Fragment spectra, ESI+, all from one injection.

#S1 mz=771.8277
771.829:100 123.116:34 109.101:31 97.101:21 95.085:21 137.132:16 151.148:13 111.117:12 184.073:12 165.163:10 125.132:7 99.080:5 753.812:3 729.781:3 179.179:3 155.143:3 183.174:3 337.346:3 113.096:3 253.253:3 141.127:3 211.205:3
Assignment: Fragments with one fitting formula: 165.163 C12H21+, 151.148 C11H19+, 137.132 C10H17+, 123.116 C9H15+, 111.117 C8H15+, 109.101 C8H13+, 97.101 C7H13+, 95.085 C7H11+. Elutes at 4394 s.

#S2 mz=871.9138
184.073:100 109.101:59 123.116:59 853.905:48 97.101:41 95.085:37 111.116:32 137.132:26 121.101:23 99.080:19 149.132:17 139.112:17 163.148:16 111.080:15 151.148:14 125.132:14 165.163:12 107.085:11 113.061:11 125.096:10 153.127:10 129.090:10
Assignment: Losses from the precursor: H2O to 853.905. Fragments with one fitting formula: 149.132 C11H17+, 137.132 C10H17+, 123.116 C9H15+, 121.101 C9H13+, 111.116 C8H15+, 109.101 C8H13+, 97.101 C7H13+, 95.085 C7H11+. Elutes at 4420 s.

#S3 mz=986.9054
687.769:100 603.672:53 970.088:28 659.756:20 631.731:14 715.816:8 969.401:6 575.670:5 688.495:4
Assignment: Likely formula C63H116O6 ([M+NH4]+, ion C63H120NO6+). Elutes at 4397 s.

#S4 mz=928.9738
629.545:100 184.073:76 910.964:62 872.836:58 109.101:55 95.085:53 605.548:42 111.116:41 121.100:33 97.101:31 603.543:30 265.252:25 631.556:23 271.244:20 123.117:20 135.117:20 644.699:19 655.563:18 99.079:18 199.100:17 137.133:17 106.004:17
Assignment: Losses from the precursor: H2O to 910.964. Fragments with one fitting formula: 137.133 C10H17+, 135.117 C10H15+, 123.117 C9H15+, 121.100 C9H13+, 111.116 C8H15+, 109.101 C8H13+, 97.101 C7H13+, 95.085 C7H11+. Elutes at 4412 s.

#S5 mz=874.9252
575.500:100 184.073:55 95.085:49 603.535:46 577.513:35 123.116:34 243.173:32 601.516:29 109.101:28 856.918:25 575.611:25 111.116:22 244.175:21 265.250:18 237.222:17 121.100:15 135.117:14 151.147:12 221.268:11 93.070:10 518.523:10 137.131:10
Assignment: Losses from the precursor: H2O to 856.918. Fragments with one fitting formula: 151.147 C11H19+, 135.117 C10H15+, 123.116 C9H15+, 121.100 C9H13+, 111.116 C8H15+, 109.101 C8H13+, 95.085 C7H11+, 93.070 C7H9+. Elutes at 4388 s.

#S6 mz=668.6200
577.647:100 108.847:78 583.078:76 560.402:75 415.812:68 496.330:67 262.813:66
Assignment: Ion formula probably C41H82NO5+. This scan alone may not settle the call. Elutes at 4362 s.

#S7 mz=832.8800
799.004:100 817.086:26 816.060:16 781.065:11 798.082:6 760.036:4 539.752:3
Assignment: Ion formula probably C56H114NO2+. This scan alone may not settle the call. Much of the strong signal is not assigned to this ion. Elutes at 4364 s.

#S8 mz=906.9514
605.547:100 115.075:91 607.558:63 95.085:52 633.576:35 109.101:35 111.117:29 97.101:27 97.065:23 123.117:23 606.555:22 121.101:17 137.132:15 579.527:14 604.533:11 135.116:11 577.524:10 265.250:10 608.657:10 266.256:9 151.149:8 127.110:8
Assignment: Fragments with one fitting formula: 137.132 C10H17+, 135.116 C10H15+, 123.117 C9H15+, 121.101 C9H13+, 111.117 C8H15+, 109.101 C8H13+, 97.101 C7H13+, 95.085 C7H11+. Elutes at 4388 s.

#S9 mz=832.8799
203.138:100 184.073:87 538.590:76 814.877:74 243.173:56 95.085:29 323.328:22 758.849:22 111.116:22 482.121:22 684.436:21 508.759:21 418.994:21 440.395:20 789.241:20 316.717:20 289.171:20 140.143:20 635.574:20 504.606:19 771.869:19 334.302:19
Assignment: Fragments with one fitting formula: 140.143 C9H18N+, 111.116 C8H15+, 95.085 C7H11+. Elutes at 4372 s.

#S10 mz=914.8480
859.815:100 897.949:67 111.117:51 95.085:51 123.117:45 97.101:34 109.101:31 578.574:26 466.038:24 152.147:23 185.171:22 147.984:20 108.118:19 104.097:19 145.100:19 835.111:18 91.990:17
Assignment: Main product ions: 123.117 C9H15+, 111.117 C8H15+, 95.085 C7H11+. Likely formula C59H111NO5 ([M+H]+, ion C59H112NO5+). Elutes at 4376 s.
Structure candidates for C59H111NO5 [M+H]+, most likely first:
  CCCCCCC=CCC=CCCCCCCCC(=O)OCCCCCC=CCCCCCCCC(=O)NC(CO)C(O)CCCCCCCCCCCCCCCCCCCCCC, p=0.08
  CCCCCC=CCC=CCCCCCCCC(=O)OCCCCCCC=CCCCCCCCCCC(=O)NC(CO)C(O)CCCCCCCCCCCCCCCCCCCC, p=0.06
  CCCCCC=CCC=CCCCCCCCC(=O)OCCCCCCCCCC=CCCCCCCCC(=O)NC(CO)C(O)CCCCCCCCCCCCCCCCCCC, p=0.06
  CCCCCCC=CCC=CCCCCCCCC(=O)OCCCCCCCCCC=CCCCCCCCC(=O)NC(CO)C(O)CCCCCCCCCCCCCCCCCC, p=0.06
  CCCCCCC=CCC=CCCCCCCCC(=O)OCCCCCCC=CCCCCCCCCCC(=O)NC(CO)C(O)CCCCCCCCCCCCCCCCCCC, p=0.05
  other, p=0.69

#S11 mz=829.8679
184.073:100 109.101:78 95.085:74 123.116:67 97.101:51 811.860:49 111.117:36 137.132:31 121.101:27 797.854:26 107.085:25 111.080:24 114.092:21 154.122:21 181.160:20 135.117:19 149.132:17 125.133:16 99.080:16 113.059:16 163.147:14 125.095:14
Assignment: Losses from the precursor: H2O to 811.860. Fragments with one fitting formula: 137.132 C10H17+, 123.116 C9H15+, 121.101 C9H13+, 111.117 C8H15+, 109.101 C8H13+, 107.085 C8H11+, 97.101 C7H13+, 95.085 C7H11+. Elutes at 4395 s.

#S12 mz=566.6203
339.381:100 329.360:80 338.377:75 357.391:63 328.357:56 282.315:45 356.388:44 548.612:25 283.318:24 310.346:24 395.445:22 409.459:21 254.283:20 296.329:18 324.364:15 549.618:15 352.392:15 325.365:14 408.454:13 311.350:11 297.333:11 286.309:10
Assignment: Losses from the precursor: H2O to 548.612. Ion formula probably C38H80NO+. Elutes at 4407 s.

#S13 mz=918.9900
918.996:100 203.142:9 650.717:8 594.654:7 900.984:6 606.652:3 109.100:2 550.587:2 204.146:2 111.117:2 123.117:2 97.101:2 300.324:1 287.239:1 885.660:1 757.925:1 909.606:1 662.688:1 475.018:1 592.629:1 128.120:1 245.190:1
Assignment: Losses from the precursor: H2O to 900.984. Assigned ions: 900.984 C62H126NO+, 650.717 C44H92NO+, 606.652 C41H84NO+, 594.654 C40H84NO+. Ion formula probably C62H128NO2+. Elutes at 4418 s.

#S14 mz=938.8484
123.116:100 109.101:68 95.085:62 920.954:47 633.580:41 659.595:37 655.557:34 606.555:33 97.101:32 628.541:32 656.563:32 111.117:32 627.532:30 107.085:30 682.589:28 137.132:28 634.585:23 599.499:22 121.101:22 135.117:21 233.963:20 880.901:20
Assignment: Ion formula probably C61H112NO5+. This scan alone may not settle the call. Elutes at 4364 s.

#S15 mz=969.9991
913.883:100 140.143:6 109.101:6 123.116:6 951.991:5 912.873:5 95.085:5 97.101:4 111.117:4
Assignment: Fragments with one fitting formula: 140.143 C9H18N+, 123.116 C9H15+, 109.101 C8H13+. Elutes at 4416 s.

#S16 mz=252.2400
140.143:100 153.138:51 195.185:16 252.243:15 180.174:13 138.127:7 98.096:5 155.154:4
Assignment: Fragments: 195.185 C12H23N2+, 153.138 C9H17N2+, 140.143 C9H18N+. Likely formula C15H29N3 ([M+H]+, ion C15H30N3+). Elutes at 4398 s.

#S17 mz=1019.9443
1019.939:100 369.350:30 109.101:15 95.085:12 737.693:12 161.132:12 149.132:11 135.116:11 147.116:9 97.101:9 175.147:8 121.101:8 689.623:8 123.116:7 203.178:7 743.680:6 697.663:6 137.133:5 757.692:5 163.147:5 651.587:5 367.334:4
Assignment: Fragments with one fitting formula: 161.132 C12H17+, 149.132 C11H17+, 147.116 C11H15+, 135.116 C10H15+, 121.101 C9H13+, 109.101 C8H13+, 97.101 C7H13+, 95.085 C7H11+. Elutes at 4403 s.

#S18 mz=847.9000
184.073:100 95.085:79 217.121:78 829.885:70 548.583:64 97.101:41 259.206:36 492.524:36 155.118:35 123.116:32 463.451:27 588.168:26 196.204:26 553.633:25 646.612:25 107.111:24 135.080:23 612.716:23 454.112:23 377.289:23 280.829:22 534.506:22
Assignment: Fragments with one fitting formula: 155.118 C8H15N2O+, 123.116 C9H15+, 97.101 C7H13+, 95.085 C7H11+. Elutes at 4367 s.

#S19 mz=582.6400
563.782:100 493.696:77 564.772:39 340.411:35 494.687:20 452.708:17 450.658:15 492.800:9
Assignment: Reads as inorganic or metal-containing ion. Elutes at 4416 s.

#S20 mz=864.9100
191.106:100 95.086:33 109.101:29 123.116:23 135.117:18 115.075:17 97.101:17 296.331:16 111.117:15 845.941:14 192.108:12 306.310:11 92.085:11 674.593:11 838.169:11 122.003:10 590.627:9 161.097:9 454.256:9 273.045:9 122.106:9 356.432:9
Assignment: Fragments with one fitting formula: 135.117 C10H15+, 123.116 C9H15+, 111.117 C8H15+, 109.101 C8H13+, 97.101 C7H13+, 95.086 C7H11+. Elutes at 4373 s.

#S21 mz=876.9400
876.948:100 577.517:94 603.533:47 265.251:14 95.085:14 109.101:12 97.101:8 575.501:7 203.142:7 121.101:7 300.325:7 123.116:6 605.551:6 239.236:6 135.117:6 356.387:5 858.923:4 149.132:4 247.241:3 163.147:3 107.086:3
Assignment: Fragments with one fitting formula: 135.117 C10H15+, 123.116 C9H15+, 121.101 C9H13+, 109.101 C8H13+, 97.101 C7H13+, 95.085 C7H11+. Elutes at 4393 s.

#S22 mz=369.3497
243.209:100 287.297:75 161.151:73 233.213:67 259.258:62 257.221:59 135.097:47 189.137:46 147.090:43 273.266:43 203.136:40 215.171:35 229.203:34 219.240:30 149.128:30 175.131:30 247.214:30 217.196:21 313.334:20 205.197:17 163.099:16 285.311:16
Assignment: Ion formula probably C27H45+. Much of the strong signal is not assigned to this ion. Elutes at 4366 s.

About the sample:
Sample origin: Homo sapiens
Acquired on: LTQ Orbitrap Velos
Preparation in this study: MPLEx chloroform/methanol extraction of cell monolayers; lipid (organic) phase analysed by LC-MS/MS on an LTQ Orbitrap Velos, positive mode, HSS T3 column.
Sample metadata: time: 0 h; treatment: mock infection; method: lipidomics LC-MS/MS positive mode, HSS T3 column, LTQ Orbitrap Velos; material: primary human airway epithelial cells
Data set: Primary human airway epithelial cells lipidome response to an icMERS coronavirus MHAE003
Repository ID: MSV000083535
